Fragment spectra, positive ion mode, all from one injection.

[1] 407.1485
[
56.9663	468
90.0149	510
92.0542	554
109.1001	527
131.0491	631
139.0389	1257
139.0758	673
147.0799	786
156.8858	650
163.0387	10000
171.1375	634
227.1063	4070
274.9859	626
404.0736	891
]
Ion formula probably C24H23O6+. Estimated probability 0.70. Retention time: 10.2 min.
Assigned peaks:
  109.1001 C8H13+
  131.0491 C9H7O+
  139.0389 C7H7O3+
  139.0758 C8H11O2+
  147.0799 C10H11O+
  163.0387 C9H7O3+
  227.1063 C15H15O2+

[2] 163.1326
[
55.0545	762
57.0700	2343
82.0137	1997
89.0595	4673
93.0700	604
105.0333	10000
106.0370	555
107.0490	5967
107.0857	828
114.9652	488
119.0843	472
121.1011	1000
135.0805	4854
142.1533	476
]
Ion C8H19O3+, likely [M+H]+ of C8H18O3; structure open. Some main peaks are unassigned, so the spectrum may be mixed. Retention time: 10.3 min.

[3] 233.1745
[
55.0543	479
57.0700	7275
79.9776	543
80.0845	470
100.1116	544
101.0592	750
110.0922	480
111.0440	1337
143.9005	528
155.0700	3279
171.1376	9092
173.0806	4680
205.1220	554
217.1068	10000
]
Ion C12H25O4+, likely [M+H]+ of C12H24O4; structure open. Some main peaks are unassigned, so the spectrum may be mixed. Retention time: 10.3 min.

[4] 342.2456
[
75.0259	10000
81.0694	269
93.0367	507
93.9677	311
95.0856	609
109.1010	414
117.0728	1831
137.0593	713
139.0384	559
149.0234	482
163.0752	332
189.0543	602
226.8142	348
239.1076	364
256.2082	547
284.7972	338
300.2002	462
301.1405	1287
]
Ion formula probably C19H36NO2S+. This scan alone may not settle the call. Estimated probability 0.76. Retention time: 10.3 min.
Assigned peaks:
  75.0259 C3H7S+
  93.0367 C3H9OS+
  95.0856 C7H11+
  109.1010 C8H13+
  117.0728 C6H13S+
  137.0593 C8H9O2+
  256.2082 C15H30NS+

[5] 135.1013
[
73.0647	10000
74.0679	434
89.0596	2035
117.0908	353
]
Likely 2-(2-Ethoxyethoxy)ethanol, CCOCCOCCO (C6H14O3, [M+H]+). Estimated probability 0.80. Retention time: 10.3 min.
Possible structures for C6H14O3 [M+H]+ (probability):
  2-(2-Ethoxyethoxy)ethanol, CCOCCOCCO 80%
  something else 20%
Assigned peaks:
  73.0647 C4H9O+ (piece *CCOCC)
  89.0596 C4H9O2+

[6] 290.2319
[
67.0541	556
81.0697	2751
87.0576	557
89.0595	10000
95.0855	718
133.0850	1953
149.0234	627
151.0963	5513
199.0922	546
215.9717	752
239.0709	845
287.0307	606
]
Tentative formulas, best first: C15H32NO4+ (64% of fragment height). If C15H32NO4+: fragment formulas: 151.0963 C6H15O4+, 95.0855 C7H11+, 81.0697 C6H9+, 67.0541 C5H7+. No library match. Retention time: 10.4 min.

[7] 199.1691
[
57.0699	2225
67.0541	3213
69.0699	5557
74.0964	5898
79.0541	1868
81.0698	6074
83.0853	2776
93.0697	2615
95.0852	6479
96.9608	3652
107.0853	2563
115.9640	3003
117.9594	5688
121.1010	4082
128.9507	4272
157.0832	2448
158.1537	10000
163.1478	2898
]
Ion C12H23O2+, likely [M+H]+ of C12H22O2; structure open. Estimated probability 0.94. Retention time: 10.4 min.
Assigned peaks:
  57.0699 C4H9+
  67.0541 C5H7+
  69.0699 C5H9+
  79.0541 C6H7+
  81.0698 C6H9+
  83.0853 C6H11+
  93.0697 C7H9+
  95.0852 C7H11+
  107.0853 C8H11+
  121.1010 C9H13+
  163.1478 C12H19+

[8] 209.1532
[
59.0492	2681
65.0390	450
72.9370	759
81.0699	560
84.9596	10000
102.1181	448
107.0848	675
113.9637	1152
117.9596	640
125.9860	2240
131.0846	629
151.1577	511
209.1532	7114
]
Ion formula C13H21O2+; adduct and structure open. This scan alone may not settle the call. Some main peaks are unassigned, so the spectrum may be mixed. Retention time: 10.4 min.

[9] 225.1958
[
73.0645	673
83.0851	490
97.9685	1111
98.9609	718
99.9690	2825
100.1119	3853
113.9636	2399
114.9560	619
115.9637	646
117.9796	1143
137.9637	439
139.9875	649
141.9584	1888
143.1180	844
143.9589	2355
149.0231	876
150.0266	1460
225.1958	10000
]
[M+H]+ of C13H24N2O; best candidate, uncertain: Dicyclohexylurea, O=C(NC1CCCCC1)NC1CCCCC1. Retention time: 10.4 min.

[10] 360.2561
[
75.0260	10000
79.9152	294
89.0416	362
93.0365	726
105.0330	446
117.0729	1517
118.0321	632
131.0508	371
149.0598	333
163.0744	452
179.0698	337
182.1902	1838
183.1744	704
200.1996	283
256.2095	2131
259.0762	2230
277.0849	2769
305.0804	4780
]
Ion formula probably C19H38NO3S+. Another ion of the same compound would help confirm this. Estimated probability 0.62. Retention time: 10.4 min.
Assigned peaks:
  75.0260 C3H7S+
  93.0365 C3H9OS+
  105.0330 C7H5O+
  117.0729 C6H13S+
  118.0321 C4H8NOS+
  163.0744 C10H11O2+
  182.1902 C12H24N+
  183.1744 C12H23O+
  256.2095 C15H30NS+

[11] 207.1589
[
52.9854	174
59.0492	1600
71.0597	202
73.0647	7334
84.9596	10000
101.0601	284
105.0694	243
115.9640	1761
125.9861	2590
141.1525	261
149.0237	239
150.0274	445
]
Ion formula probably C10H23O4+. The call may need more than this one scan. Some main peaks are unassigned, so the spectrum may be mixed. Retention time: 10.4 min.

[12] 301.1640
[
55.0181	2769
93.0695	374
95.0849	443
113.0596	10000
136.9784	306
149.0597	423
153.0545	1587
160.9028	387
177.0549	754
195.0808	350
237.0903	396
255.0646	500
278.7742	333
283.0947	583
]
Ion formula probably C15H25O6+. Another ion of the same compound would help confirm this. Estimated probability 0.88. Retention time: 10.4 min.
Assigned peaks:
  55.0181 C3H3O+
  95.0849 C7H11+
  113.0596 C6H9O2+
  149.0597 C9H9O2+
  153.0545 C8H9O3+

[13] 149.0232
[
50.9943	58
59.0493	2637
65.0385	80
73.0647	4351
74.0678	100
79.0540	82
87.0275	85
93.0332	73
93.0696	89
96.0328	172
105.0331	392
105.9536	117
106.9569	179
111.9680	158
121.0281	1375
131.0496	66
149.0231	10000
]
Ion formula C8H5O3+; adduct and structure open. Possibly formed in the source. Retention time: 10.5 min.

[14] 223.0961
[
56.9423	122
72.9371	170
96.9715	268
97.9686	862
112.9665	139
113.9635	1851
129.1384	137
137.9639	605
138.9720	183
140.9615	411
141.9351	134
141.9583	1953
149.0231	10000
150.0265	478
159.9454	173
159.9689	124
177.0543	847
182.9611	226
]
[M+H]+ of C12H14O4; best candidate, uncertain: Diethyl phthalate, CCOC(=O)c1ccccc1C(=O)OCC. Estimated probability 0.63. Retention time: 10.5 min.
Possible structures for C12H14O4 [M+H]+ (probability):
  Diethyl phthalate, CCOC(=O)c1ccccc1C(=O)OCC 63%
  something else 37%
Assigned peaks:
  149.0231 C8H5O3+
  177.0543 C10H9O3+

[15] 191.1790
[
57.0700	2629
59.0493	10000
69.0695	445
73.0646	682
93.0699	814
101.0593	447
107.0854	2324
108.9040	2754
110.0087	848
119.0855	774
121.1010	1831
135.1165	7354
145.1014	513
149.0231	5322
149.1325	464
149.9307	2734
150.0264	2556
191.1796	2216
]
Ion formula probably C14H23+. This scan alone may not settle the call. Some main peaks are unassigned, so the spectrum may be mixed. Retention time: 10.5 min.

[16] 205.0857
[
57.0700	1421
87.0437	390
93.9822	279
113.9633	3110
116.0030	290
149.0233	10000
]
Likely Monobutyl phthalate, CCCCOC(=O)c1ccccc1C(=O)O (C12H14O4, [M+H-H2O]+). Estimated probability 0.73. Retention time: 10.5 min.
Possible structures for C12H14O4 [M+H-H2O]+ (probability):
  Monobutyl phthalate, CCCCOC(=O)c1ccccc1C(=O)O 73%
  something else 27%
Assigned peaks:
  57.0700 C4H9+ (piece *CCCC)
  149.0233 C8H5O3+ (piece *C(=O)c1ccccc1C(=O)O)

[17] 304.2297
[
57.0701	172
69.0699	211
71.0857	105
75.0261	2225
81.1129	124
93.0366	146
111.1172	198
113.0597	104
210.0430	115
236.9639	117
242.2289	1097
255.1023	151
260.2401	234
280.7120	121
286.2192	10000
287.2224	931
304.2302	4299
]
Losses from the precursor: H2O to 286.2192. Tentative formulas, best first: C16H34NO2S+ (66% of fragment height). Top candidate: [M+H]+ of C16H33NO2S. If C16H34NO2S+: main product ions: 286.2192 C16H32NOS+, 75.0261 C3H7S+. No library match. Retention time: 10.5 min.

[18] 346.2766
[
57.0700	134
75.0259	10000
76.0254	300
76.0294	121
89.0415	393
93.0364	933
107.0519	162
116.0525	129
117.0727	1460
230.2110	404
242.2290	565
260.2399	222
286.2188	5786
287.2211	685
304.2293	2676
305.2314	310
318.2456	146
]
Losses from the precursor: C3H6 to 304.2293. Tentative formulas, best first: C19H40NO2S+ (81% of fragment height). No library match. Retention time: 10.5 min.

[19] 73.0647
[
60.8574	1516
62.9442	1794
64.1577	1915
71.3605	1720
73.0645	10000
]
Ion formula C4H9O+; adduct and structure open. This scan alone may not settle the call. Retention time: 10.5 min.

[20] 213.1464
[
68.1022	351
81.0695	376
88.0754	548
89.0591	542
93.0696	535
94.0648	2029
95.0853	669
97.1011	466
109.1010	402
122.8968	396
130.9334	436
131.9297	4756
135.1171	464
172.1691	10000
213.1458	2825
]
Ion formula probably C10H22NaO3+. Another ion of the same compound would help confirm this. Some main peaks are unassigned, so the spectrum may be mixed. Retention time: 10.6 min.

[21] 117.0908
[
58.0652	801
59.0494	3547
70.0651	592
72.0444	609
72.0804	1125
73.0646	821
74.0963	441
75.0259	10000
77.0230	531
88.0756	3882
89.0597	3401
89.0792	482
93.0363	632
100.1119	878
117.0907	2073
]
Ion formula C6H13O2+; adduct and structure open. Another ion of the same compound would help confirm this. Retention time: 10.6 min.

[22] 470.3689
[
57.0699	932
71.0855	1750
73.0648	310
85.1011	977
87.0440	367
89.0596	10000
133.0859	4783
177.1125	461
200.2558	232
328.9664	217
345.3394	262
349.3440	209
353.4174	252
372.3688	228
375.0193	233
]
Tentatively CCCCCCCCCOCCOCCOCCOCCOCCOCCOCCO or a related isomer (C23H48O8, [M+NH4]+). Likely class: Organooxygen compounds. Estimated probability 0.52. Retention time: 10.6 min.
Possible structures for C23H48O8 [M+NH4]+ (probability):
  CCCCCCCCCOCCOCCOCCOCCOCCOCCOCCO 41%
  CCC(C)CCCCCOCCOCCOCCOCCOCCOCCOCCO (in silico) 3%
  CC(C)CCCCCCOCCOCCOCCOCCOCCOCCOCCO (in silico) 3%
  something else 53%
Assigned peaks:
  57.0699 C4H9+
  71.0855 C5H11+
  85.1011 C6H13+
  89.0596 C4H9O2+
  133.0859 C6H13O3+
  177.1125 C8H17O4+

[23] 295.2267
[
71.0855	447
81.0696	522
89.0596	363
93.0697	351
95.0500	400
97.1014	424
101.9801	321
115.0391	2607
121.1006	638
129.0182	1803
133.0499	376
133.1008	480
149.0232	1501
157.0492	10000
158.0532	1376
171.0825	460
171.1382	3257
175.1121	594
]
Ion formula C18H31O3+; adduct and structure open. This scan alone may not settle the call. Some main peaks are unassigned, so the spectrum may be mixed. Retention time: 10.6 min.

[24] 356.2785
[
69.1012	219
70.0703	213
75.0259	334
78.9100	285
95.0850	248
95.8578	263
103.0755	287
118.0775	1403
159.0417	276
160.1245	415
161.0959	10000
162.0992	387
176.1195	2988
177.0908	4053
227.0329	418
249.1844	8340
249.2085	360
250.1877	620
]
[M+NH4]+ of C20H34O4; best candidate, uncertain: 1,4-bis(2-tert-butylperoxypropan-2-yl)benzene, CC(C)(C)OOC(C)(C)c1ccc(C(C)(C)OOC(C)(C)C)cc1. Estimated probability 0.56. Retention time: 10.6 min.
Possible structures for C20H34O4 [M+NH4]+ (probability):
  1,4-bis(2-tert-butylperoxypropan-2-yl)benzene, CC(C)(C)OOC(C)(C)c1ccc(C(C)(C)OOC(C)(C)C)cc1 56%
  something else 44%
Assigned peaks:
  118.0775 C9H10+•
  161.0959 C11H13O+
  176.1195 C12H16O+•
  177.0908 C11H13O2+

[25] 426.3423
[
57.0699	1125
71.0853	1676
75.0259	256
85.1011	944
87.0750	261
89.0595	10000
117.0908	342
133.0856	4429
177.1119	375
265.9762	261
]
Tentatively CCCCCCCCCOCCOCCOCCOCCOCCOCCO or a related isomer (C21H44O7, [M+NH4]+). Likely class: Organooxygen compounds. Estimated probability 0.51. Retention time: 10.6 min.
Possible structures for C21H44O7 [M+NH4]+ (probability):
  CCCCCCCCCOCCOCCOCCOCCOCCOCCO 37%
  CC(C)CCCCCCOCCOCCOCCOCCOCCOCCO (in silico) 4%
  something else 59%
Assigned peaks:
  57.0699 C4H9+
  71.0853 C5H11+
  85.1011 C6H13+
  89.0595 C4H9O2+
  133.0856 C6H13O3+

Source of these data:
Organisms in the study include: Aspergillaceae sp., Meruliaceae sp.
Mass spectrometer: Q Exactive Plus
Study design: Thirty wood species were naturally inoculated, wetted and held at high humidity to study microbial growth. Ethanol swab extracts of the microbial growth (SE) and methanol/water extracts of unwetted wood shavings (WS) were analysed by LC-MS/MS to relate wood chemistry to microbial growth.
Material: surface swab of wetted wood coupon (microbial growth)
Extract: ethanol swab extract
Method: reverse phase LC-MS/MS, Q Exactive Plus
Title: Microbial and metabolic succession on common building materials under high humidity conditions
